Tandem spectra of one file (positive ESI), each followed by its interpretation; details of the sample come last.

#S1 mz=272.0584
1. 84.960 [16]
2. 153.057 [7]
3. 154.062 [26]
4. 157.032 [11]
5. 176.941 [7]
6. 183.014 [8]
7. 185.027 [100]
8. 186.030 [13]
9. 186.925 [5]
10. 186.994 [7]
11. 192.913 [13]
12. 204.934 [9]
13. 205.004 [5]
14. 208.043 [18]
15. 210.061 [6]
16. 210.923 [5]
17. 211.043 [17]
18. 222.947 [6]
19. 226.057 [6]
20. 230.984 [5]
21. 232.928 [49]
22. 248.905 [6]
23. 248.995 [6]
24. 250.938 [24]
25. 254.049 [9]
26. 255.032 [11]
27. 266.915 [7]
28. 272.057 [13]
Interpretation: Tentative composition C11H14NO5S+. RT 37 s.
Peak assignments: 154.062: C8H10O3+•; 157.032: C7H9O2S+; 185.027: C8H9O3S+ (loss of C3H5NO2); 208.043: C10H10NO2S+ (loss of CH2O2 + H2O); 211.043: C10H11O3S+ (loss of CH3NO2); 254.049: C11H12NO4S+ (loss of H2O); 255.032: C11H11O5S+ (loss of NH3); 272.057: C11H14NO5S+ precursor

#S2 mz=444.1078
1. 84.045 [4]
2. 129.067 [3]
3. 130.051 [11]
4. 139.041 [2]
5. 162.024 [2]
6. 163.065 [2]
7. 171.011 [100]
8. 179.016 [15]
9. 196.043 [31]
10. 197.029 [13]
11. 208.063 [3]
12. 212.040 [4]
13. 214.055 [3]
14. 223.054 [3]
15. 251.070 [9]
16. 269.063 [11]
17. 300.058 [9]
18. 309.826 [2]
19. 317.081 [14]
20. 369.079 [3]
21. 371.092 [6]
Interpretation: Tentative formulas, best first: C17H22N3O9S+, score 0.33. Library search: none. RT 84 s.

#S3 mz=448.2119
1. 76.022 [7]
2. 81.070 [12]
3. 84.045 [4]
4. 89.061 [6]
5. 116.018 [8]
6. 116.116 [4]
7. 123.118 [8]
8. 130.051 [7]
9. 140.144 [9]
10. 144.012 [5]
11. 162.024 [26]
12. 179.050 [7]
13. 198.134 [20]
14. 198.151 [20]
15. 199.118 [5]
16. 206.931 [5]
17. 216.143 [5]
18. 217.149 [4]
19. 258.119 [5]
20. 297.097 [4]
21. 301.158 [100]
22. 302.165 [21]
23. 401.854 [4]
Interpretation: Tentatively CCCCCCC(CC=O)SCC(NC(=O)CCC(N)C(=O)O)C(=O)NCC(=O)O or a related isomer (C19H33N3O7S, [M+H]+). Class: Carboxylic acids and derivatives. RT 187 s.
Peak assignments: 76.022: C2H6NS+; 81.070: C6H9+; 89.061: C4H9O2+; 140.144: C9H18N+; 144.012: C5H6NO2S+; 162.024: C8H6N2S+•; 179.050: C13H7O+; 297.097: C14H17O7+; 301.158: C14H25N2O3S+
Ranked candidates for C19H33N3O7S [M+H]+: CCCCCCC(CC=O)SCC(NC(=O)CCC(N)C(=O)O)C(=O)NCC(=O)O: 42%; CCCCCCCC(C=O)SCC(NC(=O)CCC(N)C(=O)O)C(=O)NCC(=O)O (in silico): 4%; other: 54%

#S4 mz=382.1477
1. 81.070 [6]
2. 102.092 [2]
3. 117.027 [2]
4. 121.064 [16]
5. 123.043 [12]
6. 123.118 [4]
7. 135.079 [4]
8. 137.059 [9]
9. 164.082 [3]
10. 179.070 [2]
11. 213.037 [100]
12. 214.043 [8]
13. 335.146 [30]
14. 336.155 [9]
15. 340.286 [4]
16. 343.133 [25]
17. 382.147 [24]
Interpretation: Tentative composition C16H25NNaO8+. RT 295 s.
Peak assignments: 81.070: C6H9+; 121.064: C8H9O+; 137.059: C8H9O2+; 213.037: C7H10NaO6+; 382.147: C16H25NNaO8+ precursor

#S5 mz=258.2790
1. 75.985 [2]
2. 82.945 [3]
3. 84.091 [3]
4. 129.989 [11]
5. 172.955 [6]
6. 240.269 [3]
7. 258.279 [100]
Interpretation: Tentative composition C16H36NO+. RT 297 s.

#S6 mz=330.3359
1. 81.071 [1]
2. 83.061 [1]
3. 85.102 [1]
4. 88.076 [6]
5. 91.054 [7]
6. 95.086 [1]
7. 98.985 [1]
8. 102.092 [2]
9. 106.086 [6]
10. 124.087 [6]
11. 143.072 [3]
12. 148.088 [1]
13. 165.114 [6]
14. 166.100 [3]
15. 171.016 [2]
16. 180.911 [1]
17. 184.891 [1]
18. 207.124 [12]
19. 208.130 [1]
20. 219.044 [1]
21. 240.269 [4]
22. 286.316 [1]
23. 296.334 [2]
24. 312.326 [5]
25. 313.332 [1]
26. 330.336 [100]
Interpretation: The ion is C20H44NO2+. This scan alone may not settle the call. RT 313 s.

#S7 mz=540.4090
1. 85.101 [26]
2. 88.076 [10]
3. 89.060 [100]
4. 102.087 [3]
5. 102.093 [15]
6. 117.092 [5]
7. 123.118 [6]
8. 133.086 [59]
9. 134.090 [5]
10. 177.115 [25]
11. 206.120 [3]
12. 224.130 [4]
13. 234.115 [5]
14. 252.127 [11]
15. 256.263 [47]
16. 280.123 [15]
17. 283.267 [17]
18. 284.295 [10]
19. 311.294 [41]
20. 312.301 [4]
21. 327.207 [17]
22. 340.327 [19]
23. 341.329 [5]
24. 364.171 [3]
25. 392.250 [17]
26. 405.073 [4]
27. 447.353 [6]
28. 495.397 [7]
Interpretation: The ion is C27H58NO9+. Class: Carboxylic acids and derivatives. This scan alone may not settle the call. RT 337 s.
Peak assignments: 85.101: C6H13+; 89.060: C4H9O2+; 117.092: C6H13O2+; 133.086: C6H13O3+; 177.115: C11H15NO+•; 256.263: C16H34NO+; 284.295: C18H38NO+

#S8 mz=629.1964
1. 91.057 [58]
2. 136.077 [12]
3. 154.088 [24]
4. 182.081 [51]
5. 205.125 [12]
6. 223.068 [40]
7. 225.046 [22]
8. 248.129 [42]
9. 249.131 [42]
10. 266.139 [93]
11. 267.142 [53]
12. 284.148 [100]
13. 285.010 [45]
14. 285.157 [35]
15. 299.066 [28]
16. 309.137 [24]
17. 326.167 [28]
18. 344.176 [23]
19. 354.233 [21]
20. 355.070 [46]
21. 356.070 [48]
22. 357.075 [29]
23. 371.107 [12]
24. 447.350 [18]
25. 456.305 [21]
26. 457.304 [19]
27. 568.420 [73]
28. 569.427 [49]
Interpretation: Fragments with one fitting formula: 136.077 C8H10NO+. No formula scored well. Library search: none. RT 352 s.

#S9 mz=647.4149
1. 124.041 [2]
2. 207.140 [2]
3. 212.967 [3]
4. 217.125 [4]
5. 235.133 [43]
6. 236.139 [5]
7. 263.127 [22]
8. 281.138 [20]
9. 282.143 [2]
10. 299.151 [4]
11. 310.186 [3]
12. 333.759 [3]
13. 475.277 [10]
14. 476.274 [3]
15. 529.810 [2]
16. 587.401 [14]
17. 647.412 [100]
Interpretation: Tentative composition C35H60NaO9+. RT 361 s.
Peak assignments: 235.133: C14H19O3+; 263.127: C15H19O4+; 281.138: C15H21O5+; 647.412: C35H60NaO9+ precursor

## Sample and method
Source: Zea mays with Bacillus subtilis
Mass spectrometer: Q-Exactive
Preparation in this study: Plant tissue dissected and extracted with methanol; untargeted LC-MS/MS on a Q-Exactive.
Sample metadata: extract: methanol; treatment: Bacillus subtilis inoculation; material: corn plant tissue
Title: Corn-Bacillus Interaction V
Accession: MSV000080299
